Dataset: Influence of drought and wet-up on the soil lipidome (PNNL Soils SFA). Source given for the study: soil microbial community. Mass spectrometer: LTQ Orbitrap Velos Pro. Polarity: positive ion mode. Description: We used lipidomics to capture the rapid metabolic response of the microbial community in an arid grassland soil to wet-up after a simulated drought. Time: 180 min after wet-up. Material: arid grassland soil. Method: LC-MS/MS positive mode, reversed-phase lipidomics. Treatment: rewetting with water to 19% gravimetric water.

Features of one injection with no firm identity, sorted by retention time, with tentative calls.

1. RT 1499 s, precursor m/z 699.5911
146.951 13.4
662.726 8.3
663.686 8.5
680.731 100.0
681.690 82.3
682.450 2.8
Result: Composition C45H79O5+; not identified further. This scan alone may not settle the call. Some main peaks are unassigned, so the spectrum may be mixed.

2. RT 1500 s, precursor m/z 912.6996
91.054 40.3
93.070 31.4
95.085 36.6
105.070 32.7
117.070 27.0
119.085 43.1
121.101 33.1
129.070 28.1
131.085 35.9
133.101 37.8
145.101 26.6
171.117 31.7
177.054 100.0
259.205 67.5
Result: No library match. No formula scored well. Low-mass fragments fit 171.117 C13H15+, 145.101 C11H13+, 133.101 C10H13+, 131.085 C10H11+, 129.070 C10H9+, 121.101 C9H13+, 119.085 C9H11+, 117.070 C9H9+, 105.070 C8H9+, 95.085 C7H11+, 93.070 C7H9+, 91.054 C7H7+. Commonly read as 91.054 (benzyl or tropylium), though other structures fit.

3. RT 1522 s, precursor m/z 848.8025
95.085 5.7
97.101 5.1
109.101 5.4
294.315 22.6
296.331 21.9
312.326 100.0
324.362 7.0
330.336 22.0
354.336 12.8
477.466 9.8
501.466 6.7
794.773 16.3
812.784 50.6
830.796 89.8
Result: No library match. No formula scored well. Mass differences fit 2 H2O to 812.784, 3 H2O to 794.773. Low-mass fragments fit 109.101 C8H13+, 97.101 C7H13+, 95.085 C7H11+.

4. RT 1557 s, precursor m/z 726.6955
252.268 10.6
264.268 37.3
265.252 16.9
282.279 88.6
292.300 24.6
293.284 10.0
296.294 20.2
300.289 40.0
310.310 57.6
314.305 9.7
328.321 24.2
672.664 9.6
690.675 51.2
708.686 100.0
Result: Likely the lipid Cer 45:0;O4 (C45H91NO5, [M+H]+). Confidence 0.89.
Fragment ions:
  m/z 708.686 C45H90NO4+
  m/z 690.675 C45H88NO3+
  m/z 672.664 C45H86NO2+
  m/z 328.321 C20H42NO2+
  m/z 314.305 C19H40NO2+
  m/z 310.310 C20H40NO+
  m/z 300.289 C18H38NO2+
  m/z 296.294 C19H38NO+
  m/z 293.284 C20H37O+
  m/z 292.300 C20H38N+
  m/z 282.279 C18H36NO+
  m/z 265.252 C18H33O+
  m/z 264.268 C18H34N+
  m/z 252.268 C17H34N+

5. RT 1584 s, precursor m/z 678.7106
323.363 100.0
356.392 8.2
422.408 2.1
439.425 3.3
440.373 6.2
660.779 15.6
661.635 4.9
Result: Tentative composition C45H92NO2+. This scan alone may not settle the call. Some main peaks are unassigned, so the spectrum may be mixed.

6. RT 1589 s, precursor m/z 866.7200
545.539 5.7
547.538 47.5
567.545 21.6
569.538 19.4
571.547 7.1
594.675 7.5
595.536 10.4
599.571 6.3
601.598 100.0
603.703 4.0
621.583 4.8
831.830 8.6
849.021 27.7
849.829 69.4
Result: Tentative composition C55H96NO6+.

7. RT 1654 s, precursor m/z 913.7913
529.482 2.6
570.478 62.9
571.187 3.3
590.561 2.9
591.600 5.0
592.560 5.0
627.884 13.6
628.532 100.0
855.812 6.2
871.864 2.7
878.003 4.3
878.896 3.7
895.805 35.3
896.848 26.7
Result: Tentative composition C57H105N2O6+. Another ion of the same compound would help confirm this.

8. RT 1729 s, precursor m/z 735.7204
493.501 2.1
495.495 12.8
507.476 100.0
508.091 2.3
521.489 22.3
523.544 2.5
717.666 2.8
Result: Tentative composition C48H95O4+. This scan alone may not settle the call. Confidence 0.69.
Fragment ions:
  m/z 507.476 C33H63O3+

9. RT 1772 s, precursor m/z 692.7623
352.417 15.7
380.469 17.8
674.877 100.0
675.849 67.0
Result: Likely inorganic or metal-containing ion. Confidence 0.65.

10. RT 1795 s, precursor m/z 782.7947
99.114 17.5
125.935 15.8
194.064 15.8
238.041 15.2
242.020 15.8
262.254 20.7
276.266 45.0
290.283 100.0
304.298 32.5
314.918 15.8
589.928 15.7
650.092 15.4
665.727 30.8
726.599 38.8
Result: Tentative composition C50H104NO4+. Another ion of the same compound would help confirm this.

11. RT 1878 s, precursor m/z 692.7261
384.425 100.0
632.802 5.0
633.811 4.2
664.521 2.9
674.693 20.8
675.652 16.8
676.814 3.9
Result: Likely inorganic or metal-containing ion. Confidence 0.65.

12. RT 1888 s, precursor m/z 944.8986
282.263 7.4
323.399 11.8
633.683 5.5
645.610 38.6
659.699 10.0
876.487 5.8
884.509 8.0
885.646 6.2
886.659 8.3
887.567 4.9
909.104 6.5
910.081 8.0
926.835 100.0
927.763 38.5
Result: Tentative composition C61H118NO5+. This scan alone may not settle the call.

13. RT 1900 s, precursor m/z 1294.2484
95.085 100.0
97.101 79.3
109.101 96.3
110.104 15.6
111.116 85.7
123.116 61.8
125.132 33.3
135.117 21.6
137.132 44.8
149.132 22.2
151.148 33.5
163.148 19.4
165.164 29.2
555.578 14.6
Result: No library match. No formula scored well. Low-mass fragments fit 165.164 C12H21+, 163.148 C12H19+, 151.148 C11H19+, 149.132 C11H17+, 137.132 C10H17+, 135.117 C10H15+, 125.132 C9H17+, 123.116 C9H15+, 111.116 C8H15+, 109.101 C8H13+, 97.101 C7H13+, 95.085 C7H11+.

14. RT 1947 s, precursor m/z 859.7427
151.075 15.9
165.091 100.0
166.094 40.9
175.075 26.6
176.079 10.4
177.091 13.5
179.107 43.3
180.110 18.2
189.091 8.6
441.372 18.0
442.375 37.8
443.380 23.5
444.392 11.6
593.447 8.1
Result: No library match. No formula scored well. Low-mass fragments fit 165.091 C10H13O2+, 151.075 C9H11O2+.

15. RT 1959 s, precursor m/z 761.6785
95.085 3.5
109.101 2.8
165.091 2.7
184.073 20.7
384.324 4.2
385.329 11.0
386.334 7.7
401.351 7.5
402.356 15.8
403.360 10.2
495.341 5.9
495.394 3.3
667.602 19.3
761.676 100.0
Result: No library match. No formula scored well. Low-mass fragments fit 109.101 C8H13+, 95.085 C7H11+.

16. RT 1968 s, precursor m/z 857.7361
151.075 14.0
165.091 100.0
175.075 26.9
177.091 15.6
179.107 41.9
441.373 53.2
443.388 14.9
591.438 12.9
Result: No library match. No formula scored well. Low-mass fragments fit 165.091 C10H13O2+, 151.075 C9H11O2+.
